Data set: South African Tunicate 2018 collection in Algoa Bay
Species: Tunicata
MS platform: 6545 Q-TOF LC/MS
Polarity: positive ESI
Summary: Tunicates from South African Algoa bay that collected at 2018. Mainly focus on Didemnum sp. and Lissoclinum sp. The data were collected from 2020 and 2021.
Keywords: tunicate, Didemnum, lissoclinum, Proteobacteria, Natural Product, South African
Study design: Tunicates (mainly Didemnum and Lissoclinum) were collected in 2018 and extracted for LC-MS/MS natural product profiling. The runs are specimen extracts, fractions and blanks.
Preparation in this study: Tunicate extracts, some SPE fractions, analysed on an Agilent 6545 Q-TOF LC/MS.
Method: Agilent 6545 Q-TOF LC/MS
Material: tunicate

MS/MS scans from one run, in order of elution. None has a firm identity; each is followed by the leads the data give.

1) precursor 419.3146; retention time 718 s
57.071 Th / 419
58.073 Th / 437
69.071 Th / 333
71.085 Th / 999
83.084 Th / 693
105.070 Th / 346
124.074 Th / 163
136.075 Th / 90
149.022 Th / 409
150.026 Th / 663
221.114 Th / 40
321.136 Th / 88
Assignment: Likely formula C26H42O4 ([M+H]+, ion C26H43O4+).

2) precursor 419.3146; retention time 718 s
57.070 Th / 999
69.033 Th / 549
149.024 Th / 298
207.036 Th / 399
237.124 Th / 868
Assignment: Likely Diisononyl phthalate, CC(C)CCCCCCOC(=O)c1ccccc1C(=O)OCCCCCCC(C)C or a close isomer (C26H42O4, [M+H]+).

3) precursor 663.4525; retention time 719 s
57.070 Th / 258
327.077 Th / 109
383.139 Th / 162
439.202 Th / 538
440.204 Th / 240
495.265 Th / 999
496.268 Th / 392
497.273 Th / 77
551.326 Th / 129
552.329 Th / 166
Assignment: Likely Tris(2,4-di-tert-butylphenyl)phosphate, CC(C)(C)c1ccc(OP(=O)(Oc2ccc(C(C)(C)C)cc2C(C)(C)C)Oc2ccc(C(C)(C)C)cc2C(C)(C)C)c(C(C)(C)C)c1 (C42H63O4P, [M+H]+). Class: Organic phosphoric acids and derivatives. Confidence 0.82.
Possible structures for C42H63O4P [M+H]+ (probability): Tris(2,4-di-tert-butylphenyl)phosphate, CC(C)(C)c1ccc(OP(=O)(Oc2ccc(C(C)(C)C)cc2C(C)(C)C)Oc2ccc(C(C)(C)C)cc2C(C)(C)C)c(C(C)(C)C)c1: 0.82 | none of these: 0.18
Peak formulas, by exact mass: 551.326: C34H48O4P+ loss of C8H16 | 495.265: C30H40O4P+ loss of C12H24 | 439.202: C26H32O4P+ | 383.139: C22H24O4P+ | 327.077: C18H16O4P+ | 57.070: C4H9+

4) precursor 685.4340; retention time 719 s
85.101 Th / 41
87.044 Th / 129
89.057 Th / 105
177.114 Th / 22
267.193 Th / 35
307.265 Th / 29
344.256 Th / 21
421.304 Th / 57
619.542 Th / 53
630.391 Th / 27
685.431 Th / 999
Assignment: Best ion formula, uncertain: C42H63NaO4P+. Another ion of the same compound would help confirm this.

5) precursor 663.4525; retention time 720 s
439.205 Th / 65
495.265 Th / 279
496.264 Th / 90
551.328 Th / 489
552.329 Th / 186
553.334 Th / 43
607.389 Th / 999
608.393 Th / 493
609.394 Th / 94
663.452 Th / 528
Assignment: Likely formula C42H63O4P ([M+H]+, ion C42H64O4P+). This scan alone may not settle the call. Confidence 0.74.
Peak formulas, by exact mass: 663.452: C42H64O4P+ precursor | 607.389: C38H56O4P+ loss of C4H8 | 551.328: C34H48O4P+ loss of C8H16 | 495.265: C30H40O4P+ loss of C12H24 | 439.205: C26H32O4P+

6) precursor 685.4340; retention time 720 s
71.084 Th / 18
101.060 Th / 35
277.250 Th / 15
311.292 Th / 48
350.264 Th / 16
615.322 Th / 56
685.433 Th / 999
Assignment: The ion is C42H63NaO4P+. Another ion of the same compound would help confirm this.

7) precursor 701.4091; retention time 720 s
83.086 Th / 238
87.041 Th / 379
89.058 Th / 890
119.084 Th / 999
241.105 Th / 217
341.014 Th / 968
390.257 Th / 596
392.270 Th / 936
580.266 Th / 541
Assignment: Best ion formula, uncertain: C42H63KO4P+. Another ion of the same compound would help confirm this.

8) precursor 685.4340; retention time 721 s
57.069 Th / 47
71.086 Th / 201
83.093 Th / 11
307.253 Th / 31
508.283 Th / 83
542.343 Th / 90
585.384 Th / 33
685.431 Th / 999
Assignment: Likely formula C42H63O4P ([M+Na]+, ion C42H63NaO4P+). Another ion of the same compound would help confirm this. Confidence 0.76.
Peak formulas, by exact mass: 685.431: C42H63NaO4P+ precursor | 71.086: C5H11+

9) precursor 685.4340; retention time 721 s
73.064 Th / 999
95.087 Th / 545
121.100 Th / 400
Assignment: Tentatively Tris(2,4-di-tert-butylphenyl)phosphate, CC(C)(C)c1ccc(OP(=O)(Oc2ccc(C(C)(C)C)cc2C(C)(C)C)Oc2ccc(C(C)(C)C)cc2C(C)(C)C)c(C(C)(C)C)c1 or a related isomer (C42H63O4P, [M+Na]+). Another ion of the same compound would help confirm this. Confidence 0.60.
Peak formulas, by exact mass: 73.064: C4H9O+

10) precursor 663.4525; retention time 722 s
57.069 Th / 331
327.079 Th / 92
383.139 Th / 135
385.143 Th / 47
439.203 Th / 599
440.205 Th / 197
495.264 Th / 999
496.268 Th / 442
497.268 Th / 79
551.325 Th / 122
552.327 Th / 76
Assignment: Low-mass fragments fit 57.069 C4H9+. No confident formula. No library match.

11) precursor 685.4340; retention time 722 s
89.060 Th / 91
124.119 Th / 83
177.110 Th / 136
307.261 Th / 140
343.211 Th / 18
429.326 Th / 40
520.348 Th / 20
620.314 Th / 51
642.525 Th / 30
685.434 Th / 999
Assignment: The ion is C42H63NaO4P+. Another ion of the same compound would help confirm this.

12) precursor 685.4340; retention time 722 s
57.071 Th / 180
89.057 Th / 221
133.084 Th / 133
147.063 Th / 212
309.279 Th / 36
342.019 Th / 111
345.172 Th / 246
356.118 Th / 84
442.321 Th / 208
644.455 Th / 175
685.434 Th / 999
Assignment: The ion is C42H63NaO4P+. Another ion of the same compound would help confirm this.

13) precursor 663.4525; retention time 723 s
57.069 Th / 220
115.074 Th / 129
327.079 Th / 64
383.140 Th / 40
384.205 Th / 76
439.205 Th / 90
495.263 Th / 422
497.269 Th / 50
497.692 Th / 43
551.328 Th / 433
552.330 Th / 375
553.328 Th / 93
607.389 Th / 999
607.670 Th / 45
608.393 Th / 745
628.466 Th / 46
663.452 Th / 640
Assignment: Likely formula C42H63O4P ([M+H]+, ion C42H64O4P+). This scan alone may not settle the call. Confidence 0.74.
Peak formulas, by exact mass: 663.452: C42H64O4P+ precursor | 607.389: C38H56O4P+ loss of C4H8 | 551.328: C34H48O4P+ loss of C8H16 | 495.263: C30H40O4P+ loss of C12H24 | 439.205: C26H32O4P+ | 383.140: C22H24O4P+

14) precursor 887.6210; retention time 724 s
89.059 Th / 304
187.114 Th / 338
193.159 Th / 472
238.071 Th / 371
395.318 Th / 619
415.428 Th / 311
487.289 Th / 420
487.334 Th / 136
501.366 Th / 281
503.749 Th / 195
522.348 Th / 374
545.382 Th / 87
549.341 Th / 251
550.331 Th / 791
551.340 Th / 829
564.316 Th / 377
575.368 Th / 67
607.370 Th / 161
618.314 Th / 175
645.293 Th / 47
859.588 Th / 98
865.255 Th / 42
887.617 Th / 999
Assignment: Mass differences fit C2H4 to 859.588. Low-mass fragments fit 89.059 C4H9O2+. No confident formula. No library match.

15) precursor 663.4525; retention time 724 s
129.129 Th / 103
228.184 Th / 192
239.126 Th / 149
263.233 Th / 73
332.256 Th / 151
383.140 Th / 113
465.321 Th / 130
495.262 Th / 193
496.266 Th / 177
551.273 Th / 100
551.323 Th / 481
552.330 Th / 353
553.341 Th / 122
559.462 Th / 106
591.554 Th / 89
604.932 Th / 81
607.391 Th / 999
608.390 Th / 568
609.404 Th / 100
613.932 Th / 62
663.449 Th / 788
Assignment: The ion is C42H64O4P+. This scan alone may not settle the call.

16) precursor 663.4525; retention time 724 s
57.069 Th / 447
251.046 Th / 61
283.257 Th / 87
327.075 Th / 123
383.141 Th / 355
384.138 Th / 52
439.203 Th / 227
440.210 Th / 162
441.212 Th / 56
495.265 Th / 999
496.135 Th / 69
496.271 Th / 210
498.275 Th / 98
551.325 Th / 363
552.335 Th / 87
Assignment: Tentatively Tris(2,4-di-tert-butylphenyl)phosphate, CC(C)(C)c1ccc(OP(=O)(Oc2ccc(C(C)(C)C)cc2C(C)(C)C)Oc2ccc(C(C)(C)C)cc2C(C)(C)C)c(C(C)(C)C)c1 or a related isomer (C42H63O4P, [M+H]+). Class: Organic phosphoric acids and derivatives. Confidence 0.58.
Possible structures for C42H63O4P [M+H]+ (probability): Tris(2,4-di-tert-butylphenyl)phosphate, CC(C)(C)c1ccc(OP(=O)(Oc2ccc(C(C)(C)C)cc2C(C)(C)C)Oc2ccc(C(C)(C)C)cc2C(C)(C)C)c(C(C)(C)C)c1: 0.15 | tris(2,6-ditert-butylphenyl) phosphate, CC(C)(C)c1cccc(C(C)(C)C)c1OP(=O)(Oc1c(C(C)(C)C)cccc1C(C)(C)C)Oc1c(C(C)(C)C)cccc1C(C)(C)C: 0.08 | tris(2,3-ditert-butylphenyl) phosphate, CC(C)(C)c1cccc(OP(=O)(Oc2cccc(C(C)(C)C)c2C(C)(C)C)Oc2cccc(C(C)(C)C)c2C(C)(C)C)c1C(C)(C)C: 0.06 | tris(2,5-ditert-butylphenyl) phosphate, CC(C)(C)c1ccc(C(C)(C)C)c(OP(=O)(Oc2cc(C(C)(C)C)ccc2C(C)(C)C)Oc2cc(C(C)(C)C)ccc2C(C)(C)C)c1: 0.04 | none of these: 0.67
Peak formulas, by exact mass: 495.265: C30H40O4P+ loss of C12H24 | 440.210: C26H33O4P+• | 439.203: C26H32O4P+ | 383.141: C22H24O4P+ | 251.046: C12H12O4P+ | 57.069: C4H9+
